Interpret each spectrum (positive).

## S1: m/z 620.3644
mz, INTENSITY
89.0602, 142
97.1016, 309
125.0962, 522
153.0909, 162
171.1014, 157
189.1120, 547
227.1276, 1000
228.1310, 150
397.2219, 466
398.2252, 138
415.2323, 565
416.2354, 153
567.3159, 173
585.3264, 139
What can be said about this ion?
Tentative composition C30H54NO12+. Elutes at 4.9 min.
Annotated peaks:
89.0602: C4H9O2+
97.1016: C7H13+
125.0962: C8H13O+
153.0909: C9H13O2+
171.1014: C9H15O3+
189.1120: C9H17O4+
227.1276: C12H19O4+
397.2219: C21H33O7+
415.2323: C21H35O8+
567.3159: C30H47O10+ loss of 2 H2O + NH3
585.3264: C30H49O11+ loss of H2O + NH3

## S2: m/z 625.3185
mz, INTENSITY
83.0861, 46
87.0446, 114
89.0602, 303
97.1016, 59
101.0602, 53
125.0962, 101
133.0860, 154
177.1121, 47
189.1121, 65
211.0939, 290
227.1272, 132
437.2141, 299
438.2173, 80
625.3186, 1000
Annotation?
Tentative composition C30H50NaO12+. Elutes at 4.9 min.
Annotated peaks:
83.0861: C6H11+
87.0446: C4H7O2+
89.0602: C4H9O2+
97.1016: C7H13+
101.0602: C5H9O2+
125.0962: C8H13O+
189.1121: C9H17O4+
211.0939: C9H16NaO4+
227.1272: C12H19O4+
437.2141: C21H34NaO8+
625.3186: precursor

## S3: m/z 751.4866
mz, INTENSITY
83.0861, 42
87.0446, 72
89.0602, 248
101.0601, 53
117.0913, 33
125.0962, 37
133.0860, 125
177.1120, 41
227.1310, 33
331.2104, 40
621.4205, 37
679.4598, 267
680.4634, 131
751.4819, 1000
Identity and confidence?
Fragments with one fitting formula: 125.0962 C8H13O+, 117.0913 C6H13O2+, 101.0601 C5H9O2+, 89.0602 C4H9O2+, 87.0446 C4H7O2+, 83.0861 C6H11+. Possible markers: 89.0602 (polyethylene glycol unit). Elutes at 5.0 min.

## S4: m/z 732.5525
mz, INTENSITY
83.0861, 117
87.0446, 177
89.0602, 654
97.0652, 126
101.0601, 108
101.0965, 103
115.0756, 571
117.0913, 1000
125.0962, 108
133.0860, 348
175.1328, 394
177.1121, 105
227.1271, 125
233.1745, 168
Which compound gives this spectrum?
Ranked ion formulas (unconfirmed): C40H79NO8P+ (89% of fragment height). Top candidate: [M+H]+ of C40H78NO8P. If C40H79NO8P+: peaks explained: 233.1745 C12H25O4+, 175.1328 C9H19O3+, 125.0962 C8H13O+, 117.0913 C6H13O2+, 115.0756 C6H11O2+, 101.0965 C6H13O+, 101.0601 C5H9O2+, 97.0652 C6H9O+, 87.0446 C4H7O2+, 83.0861 C6H11+. Elutes at 5.1 min.

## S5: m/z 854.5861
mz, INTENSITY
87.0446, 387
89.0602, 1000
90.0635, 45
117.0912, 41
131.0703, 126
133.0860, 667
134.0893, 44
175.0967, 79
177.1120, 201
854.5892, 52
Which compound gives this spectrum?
[M+NH4]+ of C43H80O15; a weak lead is CCCCCCCCCc1ccc(OCCOCCOCCOCCOCCOCCOCCOCCOCCOCCOCCOCCOCCOCCO)cc1 or something close to it. Confidence 0.52. Elutes at 5.2 min.
Annotated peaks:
87.0446: C4H7O2+
89.0602: C4H9O2+
117.0912: C6H13O2+
131.0703: C6H11O3+
175.0967: C8H15O4+
854.5892: precursor
Candidates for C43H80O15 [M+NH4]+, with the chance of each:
CCCCCCCCCc1ccc(OCCOCCOCCOCCOCCOCCOCCOCCOCCOCCOCCOCCOCCOCCO)cc1 (0.33)
CCC(C)CCC(CC)c1ccc(OCCOCCOCCOCCOCCOCCOCCOCCOCCOCCOCCOCCOCCOCCO)cc1 (0.06)
CCCCCCC(C)(C)c1ccc(OCCOCCOCCOCCOCCOCCOCCOCCOCCOCCOCCOCCOCCOCCO)cc1 (0.04)
not listed (0.57)

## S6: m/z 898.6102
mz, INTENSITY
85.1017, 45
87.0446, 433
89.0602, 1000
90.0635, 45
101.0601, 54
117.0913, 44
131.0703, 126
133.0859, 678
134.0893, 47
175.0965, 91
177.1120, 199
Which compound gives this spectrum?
C45H88NO16+; most likely C45H84O16 as [M+NH4]+. No structure assigned. Confidence 0.83. Elutes at 5.2 min.
Annotated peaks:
85.1017: C6H13+
87.0446: C4H7O2+
89.0602: C4H9O2+
101.0601: C5H9O2+
117.0913: C6H13O2+
131.0703: C6H11O3+
175.0965: C8H15O4+
Candidates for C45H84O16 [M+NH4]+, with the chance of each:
CCCCCCCCCc1ccc(OCCOCCOCCOCCOCCOCCOCCOCCOCCOCCOCCOCCOCCOCCOCCO)cc1 (0.44)
CCCCCCC(C)(C)c1ccc(OCCOCCOCCOCCOCCOCCOCCOCCOCCOCCOCCOCCOCCOCCOCCO)cc1 (0.07)
CCC(C)CCC(CC)c1ccc(OCCOCCOCCOCCOCCOCCOCCOCCOCCOCCOCCOCCOCCOCCOCCO)cc1 (0.05)
CCCCCCCCCc1ccccc1OCCOCCOCCOCCOCCOCCOCCOCCOCCOCCOCCOCCOCCOCCOCCO (0.04)
not listed (0.40)

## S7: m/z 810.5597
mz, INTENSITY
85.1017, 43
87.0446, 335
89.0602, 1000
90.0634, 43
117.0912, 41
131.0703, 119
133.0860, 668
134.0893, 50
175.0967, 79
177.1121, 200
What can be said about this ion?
[M+NH4]+ of C41H76O14; a weak lead is CCCCCCCCCc1ccc(OCCOCCOCCOCCOCCOCCOCCOCCOCCOCCOCCOCCOCCO)cc1 or something close to it. Confidence 0.52. Elutes at 5.2 min.
Annotated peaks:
85.1017: C6H13+
87.0446: C4H7O2+
89.0602: C4H9O2+
117.0912: C6H13O2+
131.0703: C6H11O3+
175.0967: C8H15O4+
Candidates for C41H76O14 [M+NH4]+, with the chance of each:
CCCCCCCCCc1ccc(OCCOCCOCCOCCOCCOCCOCCOCCOCCOCCOCCOCCOCCO)cc1 (0.23)
CCCCCCC(C)(C)c1ccc(OCCOCCOCCOCCOCCOCCOCCOCCOCCOCCOCCOCCOCCO)cc1 (0.05)
CCC(C)CCC(CC)c1ccc(OCCOCCOCCOCCOCCOCCOCCOCCOCCOCCOCCOCCOCCO)cc1 (0.05)
CCCCCC(C)(CC)c1ccc(OCCOCCOCCOCCOCCOCCOCCOCCOCCOCCOCCOCCOCCO)cc1 (0.03)
not listed (0.64)

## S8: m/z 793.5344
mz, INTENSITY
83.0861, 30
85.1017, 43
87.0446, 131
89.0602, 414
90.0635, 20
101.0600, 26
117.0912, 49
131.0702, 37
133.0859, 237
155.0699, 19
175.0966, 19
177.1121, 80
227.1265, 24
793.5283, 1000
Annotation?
Fragments with one fitting formula: 131.0702 C6H11O3+, 117.0912 C6H13O2+, 101.0600 C5H9O2+, 89.0602 C4H9O2+, 87.0446 C4H7O2+, 85.1017 C6H13+, 83.0861 C6H11+. Possible markers: 89.0602 (polyethylene glycol unit). Elutes at 5.2 min.

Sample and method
Organism: Homo sapiens
Mass spectrometer: Q Exactive
Study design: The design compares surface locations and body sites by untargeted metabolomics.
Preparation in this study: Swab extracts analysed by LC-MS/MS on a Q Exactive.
Material: skin swab
Area: left
Project: MS Human habitat Group 3
Repository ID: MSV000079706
